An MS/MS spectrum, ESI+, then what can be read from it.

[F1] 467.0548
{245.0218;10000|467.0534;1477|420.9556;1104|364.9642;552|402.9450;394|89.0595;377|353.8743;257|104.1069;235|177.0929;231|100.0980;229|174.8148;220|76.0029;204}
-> Ranked ion formulas (unconfirmed): C14H21N4O8P2S+ 0.15. It comes off at 168 s.

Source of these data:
Sample origin: Tunicata
Acquired on: Q Exactive
Preparation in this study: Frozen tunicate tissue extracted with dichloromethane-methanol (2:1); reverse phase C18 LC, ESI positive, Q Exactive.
Run details: extract: dichloromethane-methanol (2:1); method: C18 reverse phase, ESI positive, Q Exactive; material: tunicate tissue; strain: Didemnum sp - Orange
Title: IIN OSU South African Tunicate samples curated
